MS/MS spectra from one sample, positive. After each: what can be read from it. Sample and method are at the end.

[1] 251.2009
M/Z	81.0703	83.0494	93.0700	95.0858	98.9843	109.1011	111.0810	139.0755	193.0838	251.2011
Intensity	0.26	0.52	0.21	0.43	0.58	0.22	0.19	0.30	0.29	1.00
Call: The ion is C16H27O2+. RT = 5.2 min.
Fragment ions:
81.0703 = C6H9+
83.0494 = C5H7O+
93.0700 = C7H9+
95.0858 = C7H11+
109.1011 = C8H13+
111.0810 = C7H11O+
139.0755 = C8H11O2+
251.2011 = C16H27O2+ (precursor)

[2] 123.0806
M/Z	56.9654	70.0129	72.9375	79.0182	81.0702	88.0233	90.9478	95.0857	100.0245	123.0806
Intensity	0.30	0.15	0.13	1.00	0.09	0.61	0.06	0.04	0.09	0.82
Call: Ion C8H11O+, likely [M+H]+ of C8H10O; structure open. RT = 5.2 min

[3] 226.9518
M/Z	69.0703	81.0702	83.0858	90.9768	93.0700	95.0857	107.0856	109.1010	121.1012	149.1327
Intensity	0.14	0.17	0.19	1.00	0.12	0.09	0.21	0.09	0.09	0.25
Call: No confident formula. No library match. RT = 5.4 min

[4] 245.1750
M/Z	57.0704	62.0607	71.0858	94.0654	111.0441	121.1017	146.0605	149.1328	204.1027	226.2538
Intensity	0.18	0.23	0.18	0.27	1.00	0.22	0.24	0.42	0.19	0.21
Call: Best ion formula, uncertain: C13H25O4+. RT = 5.4 min.
Fragment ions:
57.0704 = C4H9+
71.0858 = C5H11+
111.0441 = C6H7O2+
121.1017 = C9H13+
149.1328 = C11H17+
Chance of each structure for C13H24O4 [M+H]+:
12-methoxy-12-oxododecanoic acid, COC(=O)CCCCCCCCCCC(=O)O 0.13
CC(C)OC1COC2C(OC(C)(C)C)COC12 0.03
not listed 0.84

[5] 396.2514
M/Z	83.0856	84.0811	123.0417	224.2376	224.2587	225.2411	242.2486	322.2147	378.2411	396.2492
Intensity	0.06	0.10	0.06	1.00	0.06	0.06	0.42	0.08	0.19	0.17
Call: Ion C18H39NO6P+, likely [M+H]+ of C18H38NO6P; structure open. RT = 5.4 min.
Fragment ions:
83.0856 = C6H11+
84.0811 = C5H10N+
224.2376 = C15H30N+
242.2486 = C15H32NO+
322.2147 = C15H33NO4P+
378.2411 = C18H37NO5P+
396.2492 = C18H39NO6P+ (precursor)

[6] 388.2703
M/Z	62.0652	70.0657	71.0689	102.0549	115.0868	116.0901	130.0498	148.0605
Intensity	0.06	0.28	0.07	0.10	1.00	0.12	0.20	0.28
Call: Best ion formula, uncertain: C20H38NO6+. This scan alone may not settle the call. Much of the strong signal is not assigned to this ion. RT = 5.5 min

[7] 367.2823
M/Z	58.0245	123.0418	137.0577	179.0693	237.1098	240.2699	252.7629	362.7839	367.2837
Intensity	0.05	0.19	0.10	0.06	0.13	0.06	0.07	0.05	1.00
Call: Best ion formula, uncertain: C20H40NaO4+. This scan alone may not settle the call. RT = 5.5 min

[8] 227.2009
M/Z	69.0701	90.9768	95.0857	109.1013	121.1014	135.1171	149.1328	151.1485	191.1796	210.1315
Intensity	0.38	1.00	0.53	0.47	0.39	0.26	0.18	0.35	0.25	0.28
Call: Ion C14H27O2+, likely [M+H]+ of C14H26O2; structure open. RT = 5.5 min.
Fragment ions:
69.0701 = C5H9+
95.0857 = C7H11+
109.1013 = C8H13+
121.1014 = C9H13+
149.1328 = C11H17+
151.1485 = C11H19+
191.1796 = C14H23+

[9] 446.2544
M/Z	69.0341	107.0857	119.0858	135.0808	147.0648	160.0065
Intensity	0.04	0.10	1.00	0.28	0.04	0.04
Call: Ion C25H36NO6+, likely [M+NH4]+ of C25H32O6; structure open. RT = 5.5 min.
Fragment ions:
69.0341 = C4H5O+
107.0857 = C8H11+
119.0858 = C9H11+
135.0808 = C9H11O+
147.0648 = C6H11O4+
Chance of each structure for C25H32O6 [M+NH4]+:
Cc1ccc(C2OC(C(O)CO)C3OC(c4ccc(C)c(C)c4)OC(C)C3O2)cc1C 0.13
Cc1ccc(C2OC3COC(c4ccc(C(C)C)cc4)OC3C(C(O)CO)O2)cc1C 0.09
Cc1ccc(C2OCC3OC(c4ccc(C(C)C)cc4)OC(C(O)CO)C3O2)cc1C 0.05
not listed 0.73

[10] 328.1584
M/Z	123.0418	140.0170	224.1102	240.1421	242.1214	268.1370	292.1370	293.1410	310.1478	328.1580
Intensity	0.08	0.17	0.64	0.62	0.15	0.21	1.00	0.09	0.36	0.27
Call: Best ion formula, uncertain: C16H26NO4S+. RT = 5.5 min.
Fragment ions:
140.0170 = C6H6NOS+
224.1102 = C12H18NOS+
240.1421 = C13H22NOS+
242.1214 = C12H20NO2S+
268.1370 = C14H22NO2S+
292.1370 = C16H22NO2S+
310.1478 = C16H24NO3S+
328.1580 = C16H26NO4S+ (precursor)

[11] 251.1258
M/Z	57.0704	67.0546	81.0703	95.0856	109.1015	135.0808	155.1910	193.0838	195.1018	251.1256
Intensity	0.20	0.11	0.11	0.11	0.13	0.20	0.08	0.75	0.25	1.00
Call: The ion is C12H20NaO4+. This scan alone may not settle the call. RT = 5.6 min.
Fragment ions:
57.0704 = C4H9+
67.0546 = C5H7+
81.0703 = C6H9+
95.0856 = C7H11+
109.1015 = C8H13+
135.0808 = C9H11O+
193.0838 = C9H14NaO3+
195.1018 = C11H15O3+
251.1256 = C12H20NaO4+ (precursor)

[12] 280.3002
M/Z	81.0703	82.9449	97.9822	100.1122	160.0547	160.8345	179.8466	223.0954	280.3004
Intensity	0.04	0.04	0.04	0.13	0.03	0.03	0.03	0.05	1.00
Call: Best ion formula, uncertain: C19H38N+. RT = 5.7 min

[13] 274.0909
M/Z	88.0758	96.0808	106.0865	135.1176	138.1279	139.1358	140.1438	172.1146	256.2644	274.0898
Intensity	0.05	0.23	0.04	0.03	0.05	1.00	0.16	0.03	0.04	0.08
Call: Small ions: 96.0808 C6H10N+. No confident formula. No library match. RT = 5.7 min

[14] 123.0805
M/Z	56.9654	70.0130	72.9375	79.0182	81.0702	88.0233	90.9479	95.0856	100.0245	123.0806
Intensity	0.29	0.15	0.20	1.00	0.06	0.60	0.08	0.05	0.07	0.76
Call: Ion C8H11O+, likely [M+H]+ of C8H10O; structure open. RT = 5.7 min

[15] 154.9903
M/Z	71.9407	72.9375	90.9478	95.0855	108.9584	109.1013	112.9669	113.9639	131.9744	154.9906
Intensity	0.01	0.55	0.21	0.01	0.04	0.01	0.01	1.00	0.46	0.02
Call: Likely inorganic or metal-containing ion. RT = 5.8 min

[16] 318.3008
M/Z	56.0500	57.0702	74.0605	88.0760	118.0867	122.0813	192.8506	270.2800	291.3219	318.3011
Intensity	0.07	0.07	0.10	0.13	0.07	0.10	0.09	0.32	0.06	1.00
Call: [M+H]+ of C18H39NO3; a weak lead is N,N-bis(2-hydroxyethyl)tetradecan-1-amine oxide, CCCCCCCCCCCCCC[N+]([O-])(CCO)CCO or something close to it. Likely class: Organonitrogen compounds. RT = 5.8 min.
Fragment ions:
56.0500 = C3H6N+
57.0702 = C4H9+
74.0605 = C3H8NO+
88.0760 = C4H10NO+
118.0867 = C5H12NO2+
122.0813 = C4H12NO3+
270.2800 = C17H36NO+
318.3011 = C18H40NO3+ (precursor)
Chance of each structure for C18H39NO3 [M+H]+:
N,N-bis(2-hydroxyethyl)tetradecan-1-amine oxide, CCCCCCCCCCCCCC[N+]([O-])(CCO)CCO 0.66
not listed 0.34

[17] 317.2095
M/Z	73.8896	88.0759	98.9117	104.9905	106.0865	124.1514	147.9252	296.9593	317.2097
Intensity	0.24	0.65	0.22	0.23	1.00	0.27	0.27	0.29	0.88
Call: Best ion formula, uncertain: C18H30NaO3+. This scan alone may not settle the call. RT = 5.9 min

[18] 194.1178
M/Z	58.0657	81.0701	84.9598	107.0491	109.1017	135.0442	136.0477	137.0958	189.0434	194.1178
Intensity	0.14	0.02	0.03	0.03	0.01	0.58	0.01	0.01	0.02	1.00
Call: [M]+ of C11H16NO2; best candidate, uncertain: (4-carboxyphenyl)methyl-trimethylazanium, C[N+](C)(C)Cc1ccc(C(=O)O)cc1. RT = 5.9 min.
Fragment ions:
58.0657 = C3H8N+
107.0491 = C7H7O+
135.0442 = C8H7O2+
194.1178 = C11H16NO2+ (precursor)
Chance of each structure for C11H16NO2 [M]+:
(4-carboxyphenyl)methyl-trimethylazanium, C[N+](C)(C)Cc1ccc(C(=O)O)cc1 0.56
(3-carboxyphenyl)methyl-trimethylazanium, C[N+](C)(C)Cc1cccc(C(=O)O)c1 0.06
not listed 0.38

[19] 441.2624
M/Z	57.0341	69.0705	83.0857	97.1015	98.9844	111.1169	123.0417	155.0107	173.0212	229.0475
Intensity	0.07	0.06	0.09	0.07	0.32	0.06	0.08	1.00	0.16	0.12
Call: Tentatively the lipid LPG O-14:1 (C20H41O8P, [M+H]+). RT = 6.0 min.
Fragment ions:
57.0341 = C3H5O+
69.0705 = C5H9+
83.0857 = C6H11+
97.1015 = C7H13+
98.9844 = H4O4P+
111.1169 = C8H15+
155.0107 = C3H8O5P+
173.0212 = C3H10O6P+
229.0475 = C6H14O7P+

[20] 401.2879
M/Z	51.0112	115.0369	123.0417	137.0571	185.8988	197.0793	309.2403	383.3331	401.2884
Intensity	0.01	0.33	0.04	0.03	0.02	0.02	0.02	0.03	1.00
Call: Best ion formula, uncertain: C20H42NaO6+. RT = 6.0 min.
Fragment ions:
115.0369 = C3H8NaO3+
309.2403 = C17H34NaO3+
401.2884 = C20H42NaO6+ (precursor)

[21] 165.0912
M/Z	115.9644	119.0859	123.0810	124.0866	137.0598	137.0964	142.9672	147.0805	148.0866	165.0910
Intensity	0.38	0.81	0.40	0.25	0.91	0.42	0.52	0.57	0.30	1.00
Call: Ion C10H13O2+, likely [M+H]+ of C10H12O2; structure open. RT = 6.0 min.
Fragment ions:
119.0859 = C9H11+
123.0810 = C8H11O+
137.0598 = C8H9O2+
137.0964 = C9H13O+
147.0805 = C10H11O+
165.0910 = C10H13O2+ (precursor)
Chance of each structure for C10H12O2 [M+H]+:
Thymoquinone, CC1=CC(=O)C(C(C)C)=CC1=O 0.26
3-methyl-6-propan-2-ylcyclohexa-3,5-diene-1,2-dione, CC1=CC=C(C(C)C)C(=O)C1=O 0.09
2-methyl-6-propan-2-ylcyclohexa-2,5-diene-1,4-dione, CC1=CC(=O)C=C(C(C)C)C1=O 0.07
2-ethylidene-4-propan-2-ylcyclopent-4-ene-1,3-dione, CC=C1C(=O)C=C(C(C)C)C1=O 0.05
2,6-dimethyl-2,3-dihydro-1-benzofuran-4-ol, Cc1cc(O)c2c(c1)OC(C)C2 0.04
not listed 0.49

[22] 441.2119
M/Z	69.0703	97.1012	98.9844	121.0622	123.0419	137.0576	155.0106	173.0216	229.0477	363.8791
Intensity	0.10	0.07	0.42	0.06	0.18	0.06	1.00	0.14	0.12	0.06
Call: Small ions: 97.1012 C7H13+, 69.0703 C5H9+. No confident formula. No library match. RT = 6.1 min

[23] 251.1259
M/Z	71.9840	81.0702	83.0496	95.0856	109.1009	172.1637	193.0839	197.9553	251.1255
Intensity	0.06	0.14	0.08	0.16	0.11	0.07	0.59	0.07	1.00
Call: The ion is C12H20NaO4+. This scan alone may not settle the call. RT = 6.1 min.
Fragment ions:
81.0702 = C6H9+
83.0496 = C5H7O+
95.0856 = C7H11+
109.1009 = C8H13+
193.0839 = C9H14NaO3+
251.1255 = C12H20NaO4+ (precursor)

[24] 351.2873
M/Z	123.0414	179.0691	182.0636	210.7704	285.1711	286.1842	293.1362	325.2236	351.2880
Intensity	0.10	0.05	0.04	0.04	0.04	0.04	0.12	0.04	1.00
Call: Best ion formula, uncertain: C20H40NaO3+. RT = 6.2 min

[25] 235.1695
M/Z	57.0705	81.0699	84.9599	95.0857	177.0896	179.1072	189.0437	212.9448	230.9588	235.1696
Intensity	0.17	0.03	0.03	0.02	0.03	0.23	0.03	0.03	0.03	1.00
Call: Likely 3,5-Ditert-butyl-4-hydroxybenzaldehyde, CC(C)(C)c1cc(C=O)cc(C(C)(C)C)c1O (C15H22O2, [M+H]+). RT = 6.2 min.
Fragment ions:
57.0705 = C4H9+ (piece *C(C)(C)C)
81.0699 = C6H9+
95.0857 = C7H11+
179.1072 = C11H15O2+ (piece *c1cc(C=O)cc(C(C)(C)C)c1O)
235.1696 = C15H23O2+ (precursor)
Chance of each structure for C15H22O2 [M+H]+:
3,5-Ditert-butyl-4-hydroxybenzaldehyde, CC(C)(C)c1cc(C=O)cc(C(C)(C)C)c1O 0.82
3,5-Di-tert-butylsalicylaldehyde, CC(C)(C)c1cc(C=O)c(O)c(C(C)(C)C)c1 0.06
not listed 0.12

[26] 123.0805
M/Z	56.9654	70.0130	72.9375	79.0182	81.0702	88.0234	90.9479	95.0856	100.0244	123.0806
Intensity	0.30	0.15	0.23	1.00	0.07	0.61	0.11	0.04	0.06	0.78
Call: Ion C8H11O+, likely [M+H]+ of C8H10O; structure open. RT = 6.2 min

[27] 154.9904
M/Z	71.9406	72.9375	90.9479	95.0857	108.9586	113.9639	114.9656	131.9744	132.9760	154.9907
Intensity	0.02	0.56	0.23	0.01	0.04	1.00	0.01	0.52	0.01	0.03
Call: Likely inorganic or metal-containing ion. RT = 6.3 min

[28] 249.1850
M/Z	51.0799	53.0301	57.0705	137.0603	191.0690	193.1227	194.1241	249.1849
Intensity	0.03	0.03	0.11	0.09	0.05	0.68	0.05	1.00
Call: Likely 3',5'-Bis(tert-butyl)-4'-hydroxyacetophenone, CC(=O)c1cc(C(C)(C)C)c(O)c(C(C)(C)C)c1 (C16H24O2, [M+H]+). RT = 6.3 min.
Fragment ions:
57.0705 = C4H9+ (piece *C(C)(C)C)
137.0603 = C8H9O2+
193.1227 = C12H17O2+ (piece *c1cc(C(C)=O)cc(C(C)(C)C)c1O)
249.1849 = C16H25O2+ (precursor)
Chance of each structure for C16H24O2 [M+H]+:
3',5'-Bis(tert-butyl)-4'-hydroxyacetophenone, CC(=O)c1cc(C(C)(C)C)c(O)c(C(C)(C)C)c1 0.75
1-(3,5-ditert-butyl-2-hydroxyphenyl)ethanone, CC(=O)c1cc(C(C)(C)C)cc(C(C)(C)C)c1O 0.03
7-tert-butyl-2,2,8-trimethyl-3,4-dihydrochromen-6-ol, Cc1c2c(cc(O)c1C(C)(C)C)CCC(C)(C)O2 0.03
not listed 0.19

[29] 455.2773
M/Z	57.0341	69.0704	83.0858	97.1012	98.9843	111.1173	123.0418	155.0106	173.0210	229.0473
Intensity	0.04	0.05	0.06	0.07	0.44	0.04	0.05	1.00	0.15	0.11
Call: Tentatively the lipid LPG O-15:1 (C21H43O8P, [M+H]+). RT = 6.3 min.
Fragment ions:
57.0341 = C3H5O+
69.0704 = C5H9+
83.0858 = C6H11+
97.1012 = C7H13+
98.9843 = H4O4P+
111.1173 = C8H15+
155.0106 = C3H8O5P+
173.0210 = C3H10O6P+
229.0473 = C6H14O7P+

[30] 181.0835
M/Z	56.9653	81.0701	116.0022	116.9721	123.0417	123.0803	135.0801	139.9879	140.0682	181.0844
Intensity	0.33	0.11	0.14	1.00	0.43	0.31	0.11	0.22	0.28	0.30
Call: Best ion formula, uncertain: C8H14NaO3+. The call may need more than this one scan. Much of the strong signal is not assigned to this ion. RT = 6.3 min

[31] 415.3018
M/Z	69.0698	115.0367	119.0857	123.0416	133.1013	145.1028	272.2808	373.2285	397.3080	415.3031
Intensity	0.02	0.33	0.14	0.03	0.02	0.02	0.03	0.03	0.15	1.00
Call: Small ions: 133.1013 C10H13+, 119.0857 C9H11+, 69.0698 C5H9+. No confident formula. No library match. RT = 6.4 min

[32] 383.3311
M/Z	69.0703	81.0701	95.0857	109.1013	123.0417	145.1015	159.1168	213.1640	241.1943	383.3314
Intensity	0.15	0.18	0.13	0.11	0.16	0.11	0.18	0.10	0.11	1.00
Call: [M+H-2H2O]+ of C27H46O3; a weak lead is cholest-5-ene-3beta,7alpha,26-triol, CC(CO)CCCC(C)C1CCC2C3C(O)C=C4CC(O)CCC4(C)C3CCC12C or something close to it. Likely class: Steroids and steroid derivatives. RT = 6.4 min.
Fragment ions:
69.0703 = C5H9+
81.0701 = C6H9+
95.0857 = C7H11+
109.1013 = C8H13+
145.1015 = C11H13+
159.1168 = C12H15+
213.1640 = C16H21+
383.3314 = C27H43O+ (precursor)
Chance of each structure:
cholest-5-ene-3beta,7alpha,26-triol, CC(CO)CCCC(C)C1CCC2C3C(O)C=C4CC(O)CCC4(C)C3CCC12C as [M+H-2H2O]+ 0.41
7-dehydrodesmosterol, CC(C)=CCCC(C)C1CCC2C3=CC=C4CC(O)CCC4(C)C3CCC21C as [M+H]+ 0.22
16alpha,27-dihydroxycholesterol, CC(CO)CCCC(C)C1C(O)CC2C3CC=C4CC(O)CCC4(C)C3CCC21C as [M+H-2H2O]+ 0.04
Dormantinol, CC(CO)CCC(O)C(C)C1CCC2C3CC=C4CC(O)CCC4(C)C3CCC12C as [M+H-2H2O]+ 0.03
Dihydroxycholesterol, CC(CCCC(C)C1CCC2C3CC=C4CC(O)CCC4(C)C3CCC12C)C(O)O as [M+H-2H2O]+ 0.03
not listed 0.27

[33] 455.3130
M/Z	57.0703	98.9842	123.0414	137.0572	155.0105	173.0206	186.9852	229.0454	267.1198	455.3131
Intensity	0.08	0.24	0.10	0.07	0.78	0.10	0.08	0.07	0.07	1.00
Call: Ion C27H44NaO4+, likely [M+Na]+ of C27H44O4; structure open. Another ion of the same compound would help confirm this. RT = 6.4 min.
Fragment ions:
57.0703 = C4H9+
123.0414 = C5H8NaO2+
137.0572 = C6H10NaO2+
173.0206 = C8H6NaO3+
455.3131 = C27H44NaO4+ (precursor)

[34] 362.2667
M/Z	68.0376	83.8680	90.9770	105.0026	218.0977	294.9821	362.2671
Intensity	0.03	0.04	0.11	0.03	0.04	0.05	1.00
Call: The ion is C20H37NNaO3+. Another ion of the same compound would help confirm this. RT = 6.4 min

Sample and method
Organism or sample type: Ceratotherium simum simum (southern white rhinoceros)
Acquired on: Q Exactive
Study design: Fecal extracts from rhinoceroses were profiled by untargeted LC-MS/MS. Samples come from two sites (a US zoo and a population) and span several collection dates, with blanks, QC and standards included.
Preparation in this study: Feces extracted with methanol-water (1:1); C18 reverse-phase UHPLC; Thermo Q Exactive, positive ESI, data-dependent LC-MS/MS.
Sample metadata: method: C18 reverse phase, positive ESI, Q Exactive; material: feces; health: healthy; setting: zoo; latitude and longitude as deposited: 32.88 N, 117.23 W; sex: female; extract: methanol-water (1:1)
Study: SD Zoo - Rhino fecal samples 2019
